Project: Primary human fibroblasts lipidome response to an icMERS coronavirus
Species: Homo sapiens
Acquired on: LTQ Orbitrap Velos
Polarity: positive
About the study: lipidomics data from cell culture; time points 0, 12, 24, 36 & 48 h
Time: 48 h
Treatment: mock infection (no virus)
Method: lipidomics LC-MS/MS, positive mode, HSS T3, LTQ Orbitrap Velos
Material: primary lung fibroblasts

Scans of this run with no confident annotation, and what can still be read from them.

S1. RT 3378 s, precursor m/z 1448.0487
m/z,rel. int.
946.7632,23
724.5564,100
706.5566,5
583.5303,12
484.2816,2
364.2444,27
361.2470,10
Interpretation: Ion formula C82H149N2O14P2+; adduct and structure open. This ion alone may not settle the call. Some main peaks are unassigned, so the spectrum may be mixed.

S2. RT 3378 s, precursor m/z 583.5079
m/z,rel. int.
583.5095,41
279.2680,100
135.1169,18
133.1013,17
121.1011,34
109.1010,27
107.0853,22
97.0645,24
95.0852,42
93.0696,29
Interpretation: Ion formula probably C39H67O3+. Estimated probability 0.51.
Annotated peaks: 93.0696: C7H9+ | 95.0852: C7H11+ | 97.0645: C6H9O+ | 107.0853: C8H11+ | 109.1010: C8H13+ | 121.1011: C9H13+ | 133.1013: C10H13+ | 135.1169: C10H15+ | 279.2680: C19H35O+ | 583.5095: precursor

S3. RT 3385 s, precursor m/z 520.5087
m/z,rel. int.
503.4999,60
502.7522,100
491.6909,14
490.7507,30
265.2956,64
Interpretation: Ion formula probably C34H66NO2+. Some main peaks are unassigned, so the spectrum may be mixed.

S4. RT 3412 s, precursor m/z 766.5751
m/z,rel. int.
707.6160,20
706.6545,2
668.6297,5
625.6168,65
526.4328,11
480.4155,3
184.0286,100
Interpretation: Ion formula probably C44H81NO7P+. This ion alone may not settle the call. Estimated probability 0.54.
Annotated peaks: 184.0286: C8H9O3P+• | 625.6168: C43H79NO+•

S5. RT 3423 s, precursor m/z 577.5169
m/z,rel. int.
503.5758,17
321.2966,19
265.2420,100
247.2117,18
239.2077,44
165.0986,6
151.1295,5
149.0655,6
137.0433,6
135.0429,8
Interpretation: Ion formula C37H69O4+; adduct and structure open. A better scan would help confirm this.

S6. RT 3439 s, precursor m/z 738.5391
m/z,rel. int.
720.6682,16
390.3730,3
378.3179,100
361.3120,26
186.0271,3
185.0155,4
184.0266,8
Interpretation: Ion formula probably C42H77NO7P+. A better scan would help confirm this.

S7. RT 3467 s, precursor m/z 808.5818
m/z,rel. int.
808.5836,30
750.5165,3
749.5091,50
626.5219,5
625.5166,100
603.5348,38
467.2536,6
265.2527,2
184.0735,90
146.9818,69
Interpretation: Ion formula probably C44H84NNaO8P+. Likely class: Glycerophospholipids. A better scan would help confirm this. Estimated probability 0.71.
Annotated peaks: 146.9818: C2H5NaO4P+ | 467.2536: C23H41NaO6P+ | 749.5091: C41H75NaO8P+ (loss of C3H9N) | 808.5836: precursor

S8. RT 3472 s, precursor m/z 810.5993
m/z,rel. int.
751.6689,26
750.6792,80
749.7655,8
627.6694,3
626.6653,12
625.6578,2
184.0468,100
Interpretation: Ion formula probably C46H85NO8P+.

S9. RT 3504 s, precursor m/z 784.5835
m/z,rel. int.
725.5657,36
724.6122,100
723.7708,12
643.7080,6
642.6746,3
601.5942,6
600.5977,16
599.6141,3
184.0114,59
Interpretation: Ion formula probably C44H83NO8P+. A better scan would help confirm this.

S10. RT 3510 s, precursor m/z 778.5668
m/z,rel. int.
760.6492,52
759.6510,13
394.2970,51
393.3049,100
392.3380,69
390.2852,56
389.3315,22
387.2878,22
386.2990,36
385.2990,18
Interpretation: Ion formula probably C45H79NO7P+. The selected precursor is its M+2 isotope peak.

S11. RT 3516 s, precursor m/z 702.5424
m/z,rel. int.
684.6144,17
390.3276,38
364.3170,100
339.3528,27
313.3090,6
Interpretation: Ion formula C39H77NO7P+; adduct and structure open. A better scan would help confirm this. Some main peaks are unassigned, so the spectrum may be mixed.

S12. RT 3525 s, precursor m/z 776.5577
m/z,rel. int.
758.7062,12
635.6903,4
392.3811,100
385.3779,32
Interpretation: Ion formula C45H79NO7P+; adduct and structure open. A better scan would help confirm this. Some main peaks are unassigned, so the spectrum may be mixed.

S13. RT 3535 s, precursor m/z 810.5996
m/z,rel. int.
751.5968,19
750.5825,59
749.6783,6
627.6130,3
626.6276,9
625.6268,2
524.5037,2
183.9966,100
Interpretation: Ion formula probably C46H85NO8P+. Some main peaks are unassigned, so the spectrum may be mixed.

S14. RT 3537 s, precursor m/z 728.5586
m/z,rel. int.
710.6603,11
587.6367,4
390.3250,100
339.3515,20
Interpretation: Ion formula C41H79NO7P+; adduct and structure open. Likely class: Glycerophospholipids. A better scan would help confirm this. Estimated probability 0.97.

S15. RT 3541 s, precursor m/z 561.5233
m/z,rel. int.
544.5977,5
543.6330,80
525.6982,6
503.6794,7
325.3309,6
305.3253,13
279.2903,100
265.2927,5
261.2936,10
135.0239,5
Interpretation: Ion formula probably C37H69O3+. A better scan would help confirm this. Some main peaks are unassigned, so the spectrum may be mixed.
